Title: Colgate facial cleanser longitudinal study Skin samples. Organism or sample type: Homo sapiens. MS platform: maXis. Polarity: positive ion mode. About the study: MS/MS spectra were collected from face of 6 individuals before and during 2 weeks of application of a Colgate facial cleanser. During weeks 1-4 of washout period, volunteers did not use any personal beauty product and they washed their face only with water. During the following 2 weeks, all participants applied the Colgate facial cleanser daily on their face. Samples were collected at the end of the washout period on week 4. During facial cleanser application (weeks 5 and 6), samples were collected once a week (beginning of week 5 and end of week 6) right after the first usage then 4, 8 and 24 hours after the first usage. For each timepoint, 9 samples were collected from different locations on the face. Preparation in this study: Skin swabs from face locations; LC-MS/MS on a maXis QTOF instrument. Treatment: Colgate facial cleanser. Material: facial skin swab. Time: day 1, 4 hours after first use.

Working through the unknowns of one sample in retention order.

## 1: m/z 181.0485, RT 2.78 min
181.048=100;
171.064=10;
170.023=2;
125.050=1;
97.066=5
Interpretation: Ion formula C9H9O4+; adduct and structure open. This scan alone may not settle the call.

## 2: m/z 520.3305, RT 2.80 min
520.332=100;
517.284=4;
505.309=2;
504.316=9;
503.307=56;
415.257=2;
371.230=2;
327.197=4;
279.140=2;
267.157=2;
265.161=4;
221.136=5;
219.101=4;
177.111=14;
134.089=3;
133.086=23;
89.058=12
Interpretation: [M+NH4]+ of C22H46O12, probably undecaethylene glycol, OCCOCCOCCOCCOCCOCCOCCOCCOCCOCCOCCO. Likely class: Organooxygen compounds.
Possible structures for C22H46O12 [M+NH4]+ (probability): undecaethylene glycol, OCCOCCOCCOCCOCCOCCOCCOCCOCCOCCOCCO (0.84); other (0.16)
Fragment ions: 133.086 C6H13O3+; 177.111 C8H17O4+; 219.101 C13H15O3+; 221.136 C10H21O5+; 503.307 C22H47O12+ loss of NH3; 520.332 C22H50NO12+ (precursor)

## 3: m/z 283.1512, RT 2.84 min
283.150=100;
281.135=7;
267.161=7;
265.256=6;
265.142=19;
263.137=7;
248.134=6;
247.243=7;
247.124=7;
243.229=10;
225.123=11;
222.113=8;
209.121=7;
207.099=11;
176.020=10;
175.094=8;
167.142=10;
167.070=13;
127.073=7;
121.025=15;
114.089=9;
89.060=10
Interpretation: Neutral losses: H2O to 265.142. Low-mass fragments fit 89.060 C4H9O2+. Commonly read as 89.060 (polyethylene glycol unit), though other structures fit.

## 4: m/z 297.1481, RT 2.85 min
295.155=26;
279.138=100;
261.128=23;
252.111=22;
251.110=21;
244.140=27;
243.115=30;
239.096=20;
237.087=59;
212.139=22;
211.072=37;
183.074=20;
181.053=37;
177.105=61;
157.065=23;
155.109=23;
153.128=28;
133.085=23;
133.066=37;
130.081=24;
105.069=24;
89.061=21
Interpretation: Neutral losses: H2O to 279.138, 2 H2O to 261.128.

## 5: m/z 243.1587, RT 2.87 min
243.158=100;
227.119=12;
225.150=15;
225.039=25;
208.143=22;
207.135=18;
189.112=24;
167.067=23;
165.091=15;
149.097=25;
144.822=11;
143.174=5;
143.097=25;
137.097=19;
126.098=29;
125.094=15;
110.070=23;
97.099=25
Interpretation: Ion formula probably C13H23O4+. This scan alone may not settle the call.

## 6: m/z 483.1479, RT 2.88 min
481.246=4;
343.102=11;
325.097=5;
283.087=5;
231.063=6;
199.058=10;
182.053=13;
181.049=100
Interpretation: [M+H]+ of C22H26O12; a weak lead is 4-Hydroxy-2-methoxyphenol 1-O-(6-O-syringoyl)glucoside, COc1cc(O)ccc1OC1OC(COC(=O)c2cc(OC)c(O)c(OC)c2)C(O)C(O)C1O or something close to it. Likely class: Tannins.
Possible structures for C22H26O12 [M+H]+ (probability): 4-Hydroxy-2-methoxyphenol 1-O-(6-O-syringoyl)glucoside, COc1cc(O)ccc1OC1OC(COC(=O)c2cc(OC)c(O)c(OC)c2)C(O)C(O)C1O (0.20); COc1cc(OC2OC(COC(=O)c3cc(OC)c(O)c(OC)c3)C(O)C(O)C2O)ccc1O (0.11); other (0.69)
Fragment ions: 181.049 C9H9O4+; 199.058 C9H11O5+; 231.063 C13H11O4+; 343.102 C15H19O9+

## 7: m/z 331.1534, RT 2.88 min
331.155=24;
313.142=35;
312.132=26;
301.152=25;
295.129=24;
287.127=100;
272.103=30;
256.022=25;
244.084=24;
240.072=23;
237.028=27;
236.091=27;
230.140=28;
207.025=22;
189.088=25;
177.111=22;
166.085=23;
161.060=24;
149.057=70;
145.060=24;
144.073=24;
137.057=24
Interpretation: Ion formula C19H23O5+; adduct and structure open. This scan alone may not settle the call. Some main peaks are unassigned, so the spectrum may be mixed.

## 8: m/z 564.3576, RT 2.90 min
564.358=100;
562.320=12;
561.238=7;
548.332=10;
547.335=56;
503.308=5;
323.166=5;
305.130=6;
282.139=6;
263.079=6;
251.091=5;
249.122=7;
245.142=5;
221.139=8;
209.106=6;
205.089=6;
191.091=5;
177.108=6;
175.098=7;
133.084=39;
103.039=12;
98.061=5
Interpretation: [M+NH4]+ of C24H50O13, probably dodecaethylene glycol, OCCOCCOCCOCCOCCOCCOCCOCCOCCOCCOCCOCCO.
Possible structures for C24H50O13 [M+NH4]+ (probability): dodecaethylene glycol, OCCOCCOCCOCCOCCOCCOCCOCCOCCOCCOCCOCCO (0.83); other (0.17)
Fragment ions: 103.039 C4H7O3+; 133.084 C6H13O3+; 191.091 C8H15O5+; 221.139 C10H21O5+; 251.091 C13H15O5+; 503.308 C22H47O12+ loss of C2H7NO; 547.335 C24H51O13+ loss of NH3; 564.358 C24H54NO13+ (precursor)

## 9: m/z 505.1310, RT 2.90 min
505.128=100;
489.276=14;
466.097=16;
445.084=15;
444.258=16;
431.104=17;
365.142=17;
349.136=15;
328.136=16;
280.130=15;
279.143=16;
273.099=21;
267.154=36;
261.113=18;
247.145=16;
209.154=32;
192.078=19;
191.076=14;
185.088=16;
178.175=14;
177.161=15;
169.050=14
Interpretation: Ion formula probably C22H26NaO12+. This scan alone may not settle the call.

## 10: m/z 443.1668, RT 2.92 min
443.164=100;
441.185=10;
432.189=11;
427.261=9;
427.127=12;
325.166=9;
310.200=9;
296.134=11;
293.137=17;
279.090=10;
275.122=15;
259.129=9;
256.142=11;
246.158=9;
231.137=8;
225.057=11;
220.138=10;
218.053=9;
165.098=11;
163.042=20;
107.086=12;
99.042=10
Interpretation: Ion formula probably C22H28NaO8+. This scan alone may not settle the call.

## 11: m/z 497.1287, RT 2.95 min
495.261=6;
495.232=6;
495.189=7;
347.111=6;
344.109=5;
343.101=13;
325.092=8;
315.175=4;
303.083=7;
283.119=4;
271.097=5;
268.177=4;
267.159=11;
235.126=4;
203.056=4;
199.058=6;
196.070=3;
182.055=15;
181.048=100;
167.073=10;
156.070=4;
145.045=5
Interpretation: Ion formula probably C22H25O13+. Some main peaks are unassigned, so the spectrum may be mixed.

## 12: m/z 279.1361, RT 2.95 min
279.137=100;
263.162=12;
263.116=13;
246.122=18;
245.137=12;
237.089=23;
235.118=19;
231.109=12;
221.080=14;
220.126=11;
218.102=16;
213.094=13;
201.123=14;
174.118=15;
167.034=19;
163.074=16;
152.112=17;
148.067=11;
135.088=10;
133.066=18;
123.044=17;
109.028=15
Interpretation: Ion formula probably C19H19O2+. This scan alone may not settle the call.

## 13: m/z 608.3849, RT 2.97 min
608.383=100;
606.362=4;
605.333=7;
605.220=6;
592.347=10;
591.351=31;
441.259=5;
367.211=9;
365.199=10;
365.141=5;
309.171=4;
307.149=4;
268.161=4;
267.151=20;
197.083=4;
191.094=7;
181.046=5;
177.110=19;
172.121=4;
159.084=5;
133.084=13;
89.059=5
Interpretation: Ion formula C26H58NO14+; adduct and structure open. This scan alone may not settle the call.

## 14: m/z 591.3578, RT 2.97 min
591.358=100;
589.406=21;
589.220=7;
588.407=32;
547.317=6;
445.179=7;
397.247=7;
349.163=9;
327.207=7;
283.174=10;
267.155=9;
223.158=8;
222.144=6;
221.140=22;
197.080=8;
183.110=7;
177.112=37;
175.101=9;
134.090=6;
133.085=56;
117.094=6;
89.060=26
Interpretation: [M+H]+ of C26H54O14, probably HO-PEG13-OH, OCCOCCOCCOCCOCCOCCOCCOCCOCCOCCOCCOCCOCCO.

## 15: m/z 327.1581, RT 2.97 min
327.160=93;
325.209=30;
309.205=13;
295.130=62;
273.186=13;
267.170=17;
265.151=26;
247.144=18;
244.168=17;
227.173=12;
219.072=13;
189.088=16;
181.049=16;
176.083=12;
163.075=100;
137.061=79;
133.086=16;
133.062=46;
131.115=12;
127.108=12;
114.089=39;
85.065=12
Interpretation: Ion formula C20H23O4+; adduct and structure open.

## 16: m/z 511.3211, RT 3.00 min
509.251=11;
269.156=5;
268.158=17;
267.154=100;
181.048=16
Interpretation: Ion formula probably C26H48NaO8+. This ion alone may not settle the call. Some main peaks are unassigned, so the spectrum may be mixed.

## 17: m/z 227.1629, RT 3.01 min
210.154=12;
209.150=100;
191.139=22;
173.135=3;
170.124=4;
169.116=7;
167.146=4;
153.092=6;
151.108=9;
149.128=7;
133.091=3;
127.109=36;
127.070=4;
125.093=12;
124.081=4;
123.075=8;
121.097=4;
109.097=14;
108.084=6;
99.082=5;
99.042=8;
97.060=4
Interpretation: Low-mass fragments fit 153.092 C9H13O2+.

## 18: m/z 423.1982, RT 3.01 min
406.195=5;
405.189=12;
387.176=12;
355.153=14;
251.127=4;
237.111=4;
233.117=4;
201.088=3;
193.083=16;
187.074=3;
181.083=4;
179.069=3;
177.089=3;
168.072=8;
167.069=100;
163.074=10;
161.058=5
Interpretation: Tentatively 5,5'-Dimethoxysecoisolariciresinol, COc1cc(CC(CO)C(CO)Cc2cc(OC)c(O)c(OC)c2)cc(OC)c1O (C22H30O8, [M+H]+). Likely class: Dibenzylbutane lignans.
Possible structures for C22H30O8 [M+H]+ (probability): 5,5'-Dimethoxysecoisolariciresinol, COc1cc(CC(CO)C(CO)Cc2cc(OC)c(O)c(OC)c2)cc(OC)c1O (0.58); other (0.42)
Fragment ions: 161.058 C10H9O2+; 163.074 C10H11O2+; 167.069 C9H11O3+; 355.153 C21H23O5+ loss of CH8O3; 405.189 C22H29O7+ loss of H2O

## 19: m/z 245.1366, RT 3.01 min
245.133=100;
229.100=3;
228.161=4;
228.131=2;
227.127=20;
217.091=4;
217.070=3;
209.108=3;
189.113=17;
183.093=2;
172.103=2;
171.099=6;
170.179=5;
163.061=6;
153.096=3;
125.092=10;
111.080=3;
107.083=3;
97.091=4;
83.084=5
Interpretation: Neutral losses: H2O to 227.127, C6H10O5 to 83.084.

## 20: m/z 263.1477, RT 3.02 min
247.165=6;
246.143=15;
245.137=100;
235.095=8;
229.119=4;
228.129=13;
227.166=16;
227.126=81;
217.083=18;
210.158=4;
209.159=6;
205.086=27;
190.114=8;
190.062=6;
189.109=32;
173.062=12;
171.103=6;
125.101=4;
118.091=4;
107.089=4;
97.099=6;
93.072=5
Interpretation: C12H23O6+; most likely C12H22O6 as [M+H]+. No structure assigned. Likely class: Hydroxy acids and derivatives. This scan alone may not settle the call.
Fragment ions: 227.126 C12H19O4+ loss of 2 H2O; 245.137 C12H21O5+ loss of H2O

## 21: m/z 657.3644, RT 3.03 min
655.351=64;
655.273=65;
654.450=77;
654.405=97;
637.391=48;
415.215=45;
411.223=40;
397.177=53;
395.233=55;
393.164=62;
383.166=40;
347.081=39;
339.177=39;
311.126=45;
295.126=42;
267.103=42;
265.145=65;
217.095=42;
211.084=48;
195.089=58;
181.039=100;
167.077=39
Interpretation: Ion formula C28H58NaO15+; adduct and structure open. This ion alone may not settle the call.

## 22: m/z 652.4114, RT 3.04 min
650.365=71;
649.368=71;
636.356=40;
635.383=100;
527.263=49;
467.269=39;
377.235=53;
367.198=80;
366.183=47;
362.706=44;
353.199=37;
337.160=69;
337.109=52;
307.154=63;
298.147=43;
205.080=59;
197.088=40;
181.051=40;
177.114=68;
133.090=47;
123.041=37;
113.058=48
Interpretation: Ion formula C28H62NO15+; adduct and structure open. This scan alone may not settle the call.
